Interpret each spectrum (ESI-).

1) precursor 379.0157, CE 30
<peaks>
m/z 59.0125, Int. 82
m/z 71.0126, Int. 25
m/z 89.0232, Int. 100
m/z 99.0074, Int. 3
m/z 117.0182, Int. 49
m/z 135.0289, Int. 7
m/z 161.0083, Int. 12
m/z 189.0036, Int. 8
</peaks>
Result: Candidate ion formulas, none certain: C12H11O14- (score 0.80, explains 100%); C13H15O9S2- (score 0.09, explains 100%). The first would be C12H12O14 as [M-H]-. Under C12H11O14-: main product ions: 189.0036 C6H5O7-, 161.0083 C5H5O6-, 135.0289 C4H7O5-, 117.0182 C4H5O4-, 89.0232 C3H5O3-, 71.0126 C3H3O2-, 59.0125 C2H3O2-. tR 5.0 min.

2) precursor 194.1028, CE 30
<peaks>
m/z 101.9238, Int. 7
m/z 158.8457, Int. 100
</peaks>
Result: Tentative composition C7H16NO5-. This scan alone may not settle the call. Some main peaks are unassigned, so the spectrum may be mixed. tR 4.9 min.

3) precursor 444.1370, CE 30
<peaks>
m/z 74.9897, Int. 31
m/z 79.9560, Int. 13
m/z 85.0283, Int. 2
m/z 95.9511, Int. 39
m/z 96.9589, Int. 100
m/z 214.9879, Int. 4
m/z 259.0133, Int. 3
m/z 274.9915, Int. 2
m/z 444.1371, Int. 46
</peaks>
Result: [M-H]- of C16H31NO9S2; probably Nonyl glucosinolate, CCCCCCCCCC(=NOS(=O)(=O)O)SC1OC(CO)C(O)C(O)C1O or a near isomer. Class: Organooxygen compounds. Estimated probability 0.82. tR 4.9 min.
Peak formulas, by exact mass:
m/z 444.1371 C16H30NO9S2- precursor
m/z 96.9589 HO4S-
m/z 74.9897 C2H3OS-
Possible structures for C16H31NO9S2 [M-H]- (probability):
Nonyl glucosinolate, CCCCCCCCCC(=NOS(=O)(=O)O)SC1OC(CO)C(O)C(O)C1O, p=22%
CC(C)CCCCCCC(=NOS(=O)(=O)O)SC1OC(CO)C(O)C(O)C1O (in silico), p=9%
not listed, p=69%

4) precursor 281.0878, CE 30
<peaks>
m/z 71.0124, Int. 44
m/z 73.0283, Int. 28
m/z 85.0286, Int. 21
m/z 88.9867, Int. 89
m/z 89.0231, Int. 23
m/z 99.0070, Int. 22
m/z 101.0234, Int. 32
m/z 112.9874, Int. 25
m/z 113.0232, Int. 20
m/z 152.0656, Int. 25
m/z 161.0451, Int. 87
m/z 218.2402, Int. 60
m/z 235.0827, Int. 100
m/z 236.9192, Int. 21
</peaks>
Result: Ion formula C10H17O9-; adduct and structure open. Estimated probability 0.98. tR 4.8 min.
Peak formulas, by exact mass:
m/z 161.0451 C6H9O5-
m/z 113.0232 C5H5O3-
m/z 112.9874 C4HO4-
m/z 101.0234 C4H5O3-
m/z 99.0070 C4H3O3-
m/z 89.0231 C3H5O3-
m/z 88.9867 C2HO4-
m/z 85.0286 C4H5O2-
m/z 73.0283 C3H5O2-
m/z 71.0124 C3H3O2-

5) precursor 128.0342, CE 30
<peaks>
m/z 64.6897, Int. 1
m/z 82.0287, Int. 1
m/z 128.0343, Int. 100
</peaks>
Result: Tentative composition C5H6NO3-. This scan alone may not settle the call. Estimated probability 0.88. tR 4.8 min.
Peak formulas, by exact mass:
m/z 128.0343 C5H6NO3- precursor
m/z 82.0287 C4H4NO-

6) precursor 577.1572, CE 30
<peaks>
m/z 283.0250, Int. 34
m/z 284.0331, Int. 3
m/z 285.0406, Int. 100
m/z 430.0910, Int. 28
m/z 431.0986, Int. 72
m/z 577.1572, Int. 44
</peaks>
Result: [M-H]- of C27H30O14; probably Kaempferitrin, CC1OC(Oc2cc(O)c3c(=O)c(OC4OC(C)C(O)C(O)C4O)c(-c4ccc(O)cc4)oc3c2)C(O)C(O)C1O or a near isomer. tR 5.0 min.

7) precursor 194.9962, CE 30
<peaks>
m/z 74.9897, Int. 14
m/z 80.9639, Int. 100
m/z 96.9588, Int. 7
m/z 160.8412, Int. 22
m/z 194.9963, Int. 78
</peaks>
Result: Likely inorganic or metal-containing ion. Estimated probability 0.80. tR 4.8 min.

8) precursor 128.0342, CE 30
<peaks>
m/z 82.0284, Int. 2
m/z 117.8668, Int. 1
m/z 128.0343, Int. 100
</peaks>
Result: Ion formula C5H6NO3-; adduct and structure open. Class: Carboxylic acids and derivatives. This scan alone may not settle the call. Estimated probability 0.98. tR 4.9 min.
Peak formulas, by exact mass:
m/z 128.0343 C5H6NO3- precursor
m/z 82.0284 C4H4NO-

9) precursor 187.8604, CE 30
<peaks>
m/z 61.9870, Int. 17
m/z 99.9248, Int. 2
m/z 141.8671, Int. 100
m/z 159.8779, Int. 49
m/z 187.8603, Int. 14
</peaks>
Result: Likely inorganic or metal-containing ion. Estimated probability 0.80. tR 4.8 min.

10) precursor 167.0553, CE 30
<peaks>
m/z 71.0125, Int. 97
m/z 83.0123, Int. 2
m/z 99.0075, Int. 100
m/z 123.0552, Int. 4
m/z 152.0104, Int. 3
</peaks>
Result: Candidate ion formulas, none certain: C5H11O6- (score 0.63, explains 81%). The first would be C5H12O6 as [M-H]-. Under C5H11O6-: main product ions: 99.0075 C4H3O3-, 71.0125 C3H3O2-. tR 4.7 min.

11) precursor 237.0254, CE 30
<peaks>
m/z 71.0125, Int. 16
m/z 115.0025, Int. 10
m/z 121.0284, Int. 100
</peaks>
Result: Tentative composition C7H9O9-. Another ion of the same compound would help confirm this. The spectrum may be mixed. tR 4.9 min.

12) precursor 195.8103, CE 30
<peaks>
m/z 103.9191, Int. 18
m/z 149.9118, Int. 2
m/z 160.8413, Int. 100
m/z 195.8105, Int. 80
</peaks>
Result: Likely inorganic or metal-containing ion. Estimated probability 0.80. tR 4.8 min.

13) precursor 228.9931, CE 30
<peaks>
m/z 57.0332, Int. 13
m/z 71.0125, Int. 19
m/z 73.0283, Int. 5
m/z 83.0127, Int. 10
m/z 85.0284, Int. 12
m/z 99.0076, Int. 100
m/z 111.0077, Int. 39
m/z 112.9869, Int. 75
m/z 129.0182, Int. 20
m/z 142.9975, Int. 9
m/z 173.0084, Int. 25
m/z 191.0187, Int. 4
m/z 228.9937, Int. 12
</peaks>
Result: Ion C6H8ClO7-, likely [M-H]- of C6H9ClO7; structure open. The selected precursor is its M+2 isotope peak. Estimated probability 0.72. tR 4.7 min.

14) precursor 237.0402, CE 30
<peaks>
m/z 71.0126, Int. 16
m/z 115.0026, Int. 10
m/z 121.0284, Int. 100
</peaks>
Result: Tentatively 2-(benzoyloxy)butanedioic acid, O=C(O)CC(OC(=O)c1ccccc1)C(=O)O (C11H10O6, [M-H]-). Class: Benzene and substituted derivatives. Estimated probability 0.70. tR 4.9 min.
Peak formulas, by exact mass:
m/z 121.0284 C7H5O2-
m/z 115.0026 C4H3O4-
m/z 71.0126 C3H3O2-
Possible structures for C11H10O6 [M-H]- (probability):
2-(benzoyloxy)butanedioic acid, O=C(O)CC(OC(=O)c1ccccc1)C(=O)O, p=70%
not listed, p=30%

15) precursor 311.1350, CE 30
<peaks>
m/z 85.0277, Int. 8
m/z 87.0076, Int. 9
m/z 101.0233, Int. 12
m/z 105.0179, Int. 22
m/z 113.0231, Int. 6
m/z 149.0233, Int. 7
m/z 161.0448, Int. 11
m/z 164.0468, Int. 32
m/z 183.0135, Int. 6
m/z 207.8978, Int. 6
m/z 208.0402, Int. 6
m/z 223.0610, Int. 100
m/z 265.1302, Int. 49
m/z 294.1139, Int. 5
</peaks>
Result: Tentative composition C12H23O9-. tR 4.9 min.

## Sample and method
Species: Arabidopsis thaliana
Mass spectrometer: Thermo Q Exactive HF hybrid Orbitrap
Sample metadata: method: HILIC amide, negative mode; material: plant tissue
Study: Arabidopsis Nit1 knockout metabolomics
Accession: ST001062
